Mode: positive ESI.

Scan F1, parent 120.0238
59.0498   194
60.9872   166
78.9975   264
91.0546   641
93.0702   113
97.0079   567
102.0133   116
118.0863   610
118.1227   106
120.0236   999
Precursor loses H2O to 102.0133. No formula scored well. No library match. Elutes at 12.4 min.

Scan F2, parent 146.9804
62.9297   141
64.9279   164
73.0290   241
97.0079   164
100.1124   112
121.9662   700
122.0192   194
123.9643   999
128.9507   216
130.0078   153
No formula scored well. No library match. Elutes at 12.3 min.

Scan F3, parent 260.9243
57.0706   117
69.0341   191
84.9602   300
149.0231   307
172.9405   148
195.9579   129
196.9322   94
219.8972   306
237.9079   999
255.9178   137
Likely inorganic or metal-containing ion. Elutes at 12.3 min.

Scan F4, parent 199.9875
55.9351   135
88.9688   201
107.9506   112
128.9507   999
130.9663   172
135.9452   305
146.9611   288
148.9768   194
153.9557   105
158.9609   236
Likely inorganic or metal-containing ion. Elutes at 12.3 min.

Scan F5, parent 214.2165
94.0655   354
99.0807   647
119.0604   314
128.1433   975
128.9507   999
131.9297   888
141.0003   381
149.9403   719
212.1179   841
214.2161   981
Tentative composition C13H28NO+. Some main peaks are unassigned, so the spectrum may be mixed. Elutes at 12.2 min.

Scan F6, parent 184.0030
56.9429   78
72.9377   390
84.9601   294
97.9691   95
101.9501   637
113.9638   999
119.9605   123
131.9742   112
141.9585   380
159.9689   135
Likely inorganic or metal-containing ion. Elutes at 12.3 min.

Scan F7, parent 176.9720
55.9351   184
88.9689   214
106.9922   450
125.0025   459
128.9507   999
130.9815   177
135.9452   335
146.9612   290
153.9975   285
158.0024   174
Likely inorganic or metal-containing ion. Elutes at 12.3 min.

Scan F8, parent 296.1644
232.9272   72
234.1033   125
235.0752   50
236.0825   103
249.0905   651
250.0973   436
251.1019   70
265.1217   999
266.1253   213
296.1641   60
Tentative composition C19H22NO2+. This spectrum alone may not be enough to confirm it. Elutes at 12.4 min.

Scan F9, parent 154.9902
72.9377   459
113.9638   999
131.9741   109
Likely inorganic or metal-containing ion. Elutes at 12.3 min.

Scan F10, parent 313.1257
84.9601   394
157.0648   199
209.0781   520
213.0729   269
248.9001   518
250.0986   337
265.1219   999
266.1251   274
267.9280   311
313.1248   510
The ion is C13H22NaO7+. This ion alone may not settle the call. Some main peaks are unassigned, so the spectrum may be mixed. Elutes at 12.3 min.

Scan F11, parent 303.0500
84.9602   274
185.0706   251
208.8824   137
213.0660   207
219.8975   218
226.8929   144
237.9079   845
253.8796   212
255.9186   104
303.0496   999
Tentative composition C15H11O7+. Some main peaks are unassigned, so the spectrum may be mixed. Elutes at 12.2 min.

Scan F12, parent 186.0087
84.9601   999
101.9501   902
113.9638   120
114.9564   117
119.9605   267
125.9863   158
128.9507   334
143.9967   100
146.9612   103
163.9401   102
Likely inorganic or metal-containing ion. Elutes at 12.2 min.

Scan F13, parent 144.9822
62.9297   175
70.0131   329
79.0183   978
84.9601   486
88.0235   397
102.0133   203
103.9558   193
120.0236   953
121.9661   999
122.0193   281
Precursor loses C2H4O2 to 84.9601. No formula scored well. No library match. Elutes at 12.4 min.

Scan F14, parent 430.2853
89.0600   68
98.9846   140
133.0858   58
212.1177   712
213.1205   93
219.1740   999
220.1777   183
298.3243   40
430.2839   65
Small ions: 133.0858 C6H13O3+, 89.0600 C4H9O2+. No formula scored well. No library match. Elutes at 12.4 min.

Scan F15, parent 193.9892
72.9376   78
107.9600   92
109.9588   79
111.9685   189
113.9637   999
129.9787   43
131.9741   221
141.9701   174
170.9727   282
Likely inorganic or metal-containing ion. Elutes at 12.4 min.

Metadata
Organism or sample type: Nelumbo nucifera
Instrument: Q Exactive
Study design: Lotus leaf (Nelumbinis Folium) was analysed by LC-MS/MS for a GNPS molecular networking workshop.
Run details: method: Q Exactive; material: leaf
Data set: Workshop molecular network
Accession: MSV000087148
